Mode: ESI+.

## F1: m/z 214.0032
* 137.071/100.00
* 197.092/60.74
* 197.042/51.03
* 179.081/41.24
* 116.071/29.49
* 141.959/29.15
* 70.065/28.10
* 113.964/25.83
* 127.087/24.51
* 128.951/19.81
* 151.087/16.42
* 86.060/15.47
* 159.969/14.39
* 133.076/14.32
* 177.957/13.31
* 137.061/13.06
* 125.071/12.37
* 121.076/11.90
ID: Reads as inorganic or metal-containing ion. A better scan would help confirm this. (p = 0.77). Elutes at 0.7 min.

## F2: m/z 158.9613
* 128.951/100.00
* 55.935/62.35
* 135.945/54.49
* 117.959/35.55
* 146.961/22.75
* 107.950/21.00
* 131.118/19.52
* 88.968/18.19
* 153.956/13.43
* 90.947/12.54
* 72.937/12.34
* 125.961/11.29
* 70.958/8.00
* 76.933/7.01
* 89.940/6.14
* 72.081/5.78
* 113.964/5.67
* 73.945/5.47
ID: Reads as inorganic or metal-containing ion. (p = 0.80). Elutes at 2.0 min.

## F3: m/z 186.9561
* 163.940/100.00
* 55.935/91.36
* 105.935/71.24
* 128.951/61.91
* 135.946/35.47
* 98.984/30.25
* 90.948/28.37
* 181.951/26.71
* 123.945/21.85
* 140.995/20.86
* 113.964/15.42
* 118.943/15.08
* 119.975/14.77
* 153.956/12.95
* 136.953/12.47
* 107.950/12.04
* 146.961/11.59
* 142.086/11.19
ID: Reads as inorganic or metal-containing ion. (p = 0.80). Elutes at 1.2 min.

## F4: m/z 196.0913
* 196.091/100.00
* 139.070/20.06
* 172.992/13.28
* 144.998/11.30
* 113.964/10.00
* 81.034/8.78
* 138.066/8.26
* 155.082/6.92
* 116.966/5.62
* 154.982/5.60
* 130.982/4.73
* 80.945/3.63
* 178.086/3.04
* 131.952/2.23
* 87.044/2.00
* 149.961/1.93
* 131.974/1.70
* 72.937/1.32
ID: Likely chromium adduct ion: CrC9H20O+. (p = 0.55). Elutes at 0.9 min.

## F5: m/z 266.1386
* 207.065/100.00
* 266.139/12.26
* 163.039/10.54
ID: Precursor loses C3H9N to 207.065. Fragments: 207.065 C11H11O4+, 163.039 C9H7O3+. [M]+ of C14H20NO4; probably Caffeoylcholine, C[N+](C)(C)CCOC(=O)C=Cc1ccc(O)c(O)c1 or a near isomer. (p = 0.82). Elutes at 1.5 min.
Chance of each structure for C14H20NO4 [M]+: Caffeoylcholine, C[N+](C)(C)CCOC(=O)C=Cc1ccc(O)c(O)c1 (0.33); none of these (0.67)

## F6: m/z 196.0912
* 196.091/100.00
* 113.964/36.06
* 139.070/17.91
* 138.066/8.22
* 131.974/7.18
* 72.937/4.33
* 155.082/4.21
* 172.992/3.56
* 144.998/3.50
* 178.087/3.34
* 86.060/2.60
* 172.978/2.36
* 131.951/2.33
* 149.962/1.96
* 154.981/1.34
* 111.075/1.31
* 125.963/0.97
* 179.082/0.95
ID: Likely iron adduct ion: FeC10H20+. (p = 0.54). Elutes at 1.3 min.

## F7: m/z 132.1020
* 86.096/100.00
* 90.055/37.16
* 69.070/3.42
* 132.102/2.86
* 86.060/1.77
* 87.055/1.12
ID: Precursor loses C3H6 to 90.055, CH2O2 to 86.096. [M+H]+ of C6H13NO2; a weak lead is Leucine, CC(C)CC(N)C(=O)O or something close to it. Class: Carboxylic acids and derivatives. (p = 0.56). Elutes at 0.7 min.
Chance of each structure for C6H13NO2 [M+H]+: Leucine, CC(C)CC(N)C(=O)O (0.56); Isoleucine, CCC(C)C(N)C(=O)O (0.06); none of these (0.38)

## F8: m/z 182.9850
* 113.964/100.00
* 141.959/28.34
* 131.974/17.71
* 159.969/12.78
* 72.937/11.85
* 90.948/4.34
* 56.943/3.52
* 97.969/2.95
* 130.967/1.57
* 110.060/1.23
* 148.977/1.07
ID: Reads as inorganic or metal-containing ion. (p = 0.80). Elutes at 0.6 min.

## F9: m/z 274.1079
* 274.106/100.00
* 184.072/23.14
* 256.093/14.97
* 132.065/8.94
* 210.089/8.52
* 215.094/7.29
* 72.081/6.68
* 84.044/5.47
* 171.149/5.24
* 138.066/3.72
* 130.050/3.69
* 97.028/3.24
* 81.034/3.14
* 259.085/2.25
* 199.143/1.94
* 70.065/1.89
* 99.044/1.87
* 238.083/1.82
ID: Fragments with one fitting formula: 138.066 C6H8N3O+, 130.050 C5H8NO3+, 99.044 C5H7O2+, 97.028 C5H5O2+, 84.044 C4H6NO+, 81.034 C5H5O+, 72.081 C4H10N+, 70.065 C4H8N+. Commonly read as 84.044 (glutamate or glutamine fragment), though other structures fit. Formula: undetermined. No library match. Elutes at 0.7 min.

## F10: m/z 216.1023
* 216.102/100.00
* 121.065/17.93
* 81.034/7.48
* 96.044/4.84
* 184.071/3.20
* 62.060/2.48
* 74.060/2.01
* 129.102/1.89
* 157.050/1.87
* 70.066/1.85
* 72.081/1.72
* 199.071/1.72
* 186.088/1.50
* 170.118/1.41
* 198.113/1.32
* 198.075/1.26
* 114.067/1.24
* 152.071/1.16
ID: C13H14NO2+; most likely C13H13NO2 as [M+H]+. No structure assigned. A better scan would help confirm this. (p = 0.80). Elutes at 0.7 min.

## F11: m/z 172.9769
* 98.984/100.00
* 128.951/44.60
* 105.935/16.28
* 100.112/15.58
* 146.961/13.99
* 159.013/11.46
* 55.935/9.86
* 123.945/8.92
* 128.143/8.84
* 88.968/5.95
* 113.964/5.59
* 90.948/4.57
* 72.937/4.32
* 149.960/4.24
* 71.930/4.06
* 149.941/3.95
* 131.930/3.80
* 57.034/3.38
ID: Reads as inorganic or metal-containing ion. (p = 0.80). Elutes at 0.8 min.

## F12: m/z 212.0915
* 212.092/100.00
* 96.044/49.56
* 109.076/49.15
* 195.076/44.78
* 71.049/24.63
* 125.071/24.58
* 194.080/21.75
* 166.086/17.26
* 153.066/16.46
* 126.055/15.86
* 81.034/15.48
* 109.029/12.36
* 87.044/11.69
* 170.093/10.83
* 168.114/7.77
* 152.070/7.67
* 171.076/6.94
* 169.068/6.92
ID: Precursor loses H2O to 194.080, CH2O2 to 166.086, C2H4O2 to 152.070. Fragment formulas: 166.086 C9H12NO2+, 96.044 C5H6NO+, 71.049 C4H7O+. Tentative composition C10H14NO4+. Elutes at 0.7 min.

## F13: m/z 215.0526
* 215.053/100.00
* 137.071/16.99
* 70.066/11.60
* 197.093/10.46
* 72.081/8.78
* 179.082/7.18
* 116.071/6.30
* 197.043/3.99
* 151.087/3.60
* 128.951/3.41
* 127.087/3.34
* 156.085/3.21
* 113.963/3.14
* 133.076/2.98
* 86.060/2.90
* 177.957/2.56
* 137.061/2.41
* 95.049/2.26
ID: Precursor loses H2O to 197.043. Formula: undetermined. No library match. Elutes at 0.7 min.

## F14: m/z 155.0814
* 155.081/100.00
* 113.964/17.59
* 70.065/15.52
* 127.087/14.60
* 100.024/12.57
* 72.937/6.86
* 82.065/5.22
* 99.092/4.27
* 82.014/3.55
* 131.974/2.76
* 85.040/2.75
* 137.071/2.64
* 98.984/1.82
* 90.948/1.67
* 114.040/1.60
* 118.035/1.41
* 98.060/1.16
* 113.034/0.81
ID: Precursor loses H2O to 137.071, CO to 127.087. Fragment formulas: 127.087 C6H11N2O+, 99.092 C5H11N2+, 82.065 C5H8N+, 70.065 C4H8N+. The ion is C7H11N2O2+. Elutes at 0.7 min.

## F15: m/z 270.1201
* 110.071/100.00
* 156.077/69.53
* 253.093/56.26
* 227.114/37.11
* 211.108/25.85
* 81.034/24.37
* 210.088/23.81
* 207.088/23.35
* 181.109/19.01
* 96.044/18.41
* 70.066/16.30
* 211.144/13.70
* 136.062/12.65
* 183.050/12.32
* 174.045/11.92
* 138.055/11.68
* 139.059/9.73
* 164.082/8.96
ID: Precursor loses NH3 to 253.093, HNCO to 227.114. Formula candidates: C10H16N5O4+, score 0.83. If right, neutral C10H15N5O4, [M+H]+. If C10H16N5O4+: main product ions: 253.093 C10H13N4O4+, 156.077 C6H10N3O2+, 110.071 C5H8N3+. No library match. Elutes at 0.6 min.

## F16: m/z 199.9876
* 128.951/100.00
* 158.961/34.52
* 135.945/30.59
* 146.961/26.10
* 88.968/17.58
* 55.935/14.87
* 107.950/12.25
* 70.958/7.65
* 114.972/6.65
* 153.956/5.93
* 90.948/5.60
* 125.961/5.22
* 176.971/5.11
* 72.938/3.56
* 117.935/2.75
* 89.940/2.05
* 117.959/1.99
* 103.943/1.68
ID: Reads as inorganic or metal-containing ion. (p = 0.80). Elutes at 1.7 min.

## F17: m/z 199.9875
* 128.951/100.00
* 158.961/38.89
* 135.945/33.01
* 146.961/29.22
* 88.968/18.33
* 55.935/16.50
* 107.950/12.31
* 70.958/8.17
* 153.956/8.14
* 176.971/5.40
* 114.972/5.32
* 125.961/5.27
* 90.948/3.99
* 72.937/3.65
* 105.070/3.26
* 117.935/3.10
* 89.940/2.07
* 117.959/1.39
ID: Reads as inorganic or metal-containing ion. (p = 0.80). Elutes at 2.3 min.

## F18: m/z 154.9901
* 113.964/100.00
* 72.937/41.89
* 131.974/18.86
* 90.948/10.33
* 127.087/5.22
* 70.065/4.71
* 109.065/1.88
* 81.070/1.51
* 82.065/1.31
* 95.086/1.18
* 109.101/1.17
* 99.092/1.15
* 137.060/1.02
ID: Reads as inorganic or metal-containing ion. (p = 0.80). Elutes at 1.9 min.

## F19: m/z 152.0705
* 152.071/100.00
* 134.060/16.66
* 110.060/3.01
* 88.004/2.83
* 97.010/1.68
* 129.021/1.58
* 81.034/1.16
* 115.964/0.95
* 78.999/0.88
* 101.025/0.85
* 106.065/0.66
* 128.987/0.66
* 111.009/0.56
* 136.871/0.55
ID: Precursor loses H2O to 134.060, C2H2O to 110.060. Peaks explained: 134.060 C8H8NO+, 110.060 C6H8NO+, 81.034 C5H5O+. C8H10NO2+; most likely C8H9NO2 as [M+H]+. No structure assigned. (p = 0.82). Elutes at 1.5 min.

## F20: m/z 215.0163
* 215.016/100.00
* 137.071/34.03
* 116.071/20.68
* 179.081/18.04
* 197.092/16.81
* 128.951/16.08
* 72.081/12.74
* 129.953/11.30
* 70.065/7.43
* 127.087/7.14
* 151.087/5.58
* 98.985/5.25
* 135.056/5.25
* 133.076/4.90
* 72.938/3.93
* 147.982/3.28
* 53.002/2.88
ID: Reads as inorganic or metal-containing ion. A better scan would help confirm this. (p = 0.78). Elutes at 0.9 min.

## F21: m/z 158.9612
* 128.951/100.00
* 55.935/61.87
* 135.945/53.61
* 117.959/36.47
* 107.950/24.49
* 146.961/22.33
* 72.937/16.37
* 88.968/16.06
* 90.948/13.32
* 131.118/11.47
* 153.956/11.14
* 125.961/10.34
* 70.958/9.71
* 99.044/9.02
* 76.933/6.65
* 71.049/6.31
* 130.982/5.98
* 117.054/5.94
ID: Reads as inorganic or metal-containing ion. (p = 0.80). Elutes at 1.2 min.

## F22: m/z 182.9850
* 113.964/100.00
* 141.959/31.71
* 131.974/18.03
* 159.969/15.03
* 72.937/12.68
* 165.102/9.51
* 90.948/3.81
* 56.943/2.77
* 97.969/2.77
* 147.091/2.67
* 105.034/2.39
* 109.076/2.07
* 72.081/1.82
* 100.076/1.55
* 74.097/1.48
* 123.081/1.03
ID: Reads as inorganic or metal-containing ion. (p = 0.80). Elutes at 1.8 min.

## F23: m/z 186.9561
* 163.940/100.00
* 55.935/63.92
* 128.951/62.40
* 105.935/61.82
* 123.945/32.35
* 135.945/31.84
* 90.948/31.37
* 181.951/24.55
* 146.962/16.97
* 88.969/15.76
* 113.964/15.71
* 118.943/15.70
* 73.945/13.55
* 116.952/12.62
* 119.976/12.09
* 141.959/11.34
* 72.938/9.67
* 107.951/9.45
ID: Reads as inorganic or metal-containing ion. (p = 0.80). Elutes at 2.5 min.

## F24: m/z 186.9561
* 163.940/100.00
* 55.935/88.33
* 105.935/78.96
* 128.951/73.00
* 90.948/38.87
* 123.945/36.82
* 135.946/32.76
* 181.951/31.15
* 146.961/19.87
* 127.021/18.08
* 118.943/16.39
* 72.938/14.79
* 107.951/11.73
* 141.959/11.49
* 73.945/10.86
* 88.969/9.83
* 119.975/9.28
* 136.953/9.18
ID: Reads as inorganic or metal-containing ion. (p = 0.80). Elutes at 1.8 min.

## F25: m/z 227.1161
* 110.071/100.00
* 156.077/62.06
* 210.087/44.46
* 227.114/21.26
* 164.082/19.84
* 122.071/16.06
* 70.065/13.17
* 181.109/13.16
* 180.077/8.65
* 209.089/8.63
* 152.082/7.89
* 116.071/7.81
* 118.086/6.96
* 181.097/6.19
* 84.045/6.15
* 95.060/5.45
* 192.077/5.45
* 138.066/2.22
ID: Main product ions: 210.087 C9H12N3O3+, 156.077 C6H10N3O2+, 110.071 C5H8N3+. [M+H]+ of C9H14N4O3; a weak lead is Carnosine, NCCC(=O)NC(Cc1cnc[nH]1)C(=O)O or something close to it. (p = 0.56). Elutes at 0.7 min.
Chance of each structure for C9H14N4O3 [M+H]+: Carnosine, NCCC(=O)NC(Cc1cnc[nH]1)C(=O)O (0.27); Alanylhistidine, CC(N)C(=O)NC(Cc1cnc[nH]1)C(=O)O (0.07); none of these (0.66)

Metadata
Organism or sample type: Paenibacillus peoriae
MS platform: Q Exactive
Time: 8 days
Treatment: inoculated with Paenibacillus
Method: C18 positive mode Q Exactive
Material: spent coffee grounds
Extract: methanol-water 1:1
Project: Paenibacillus in spent coffee grounds
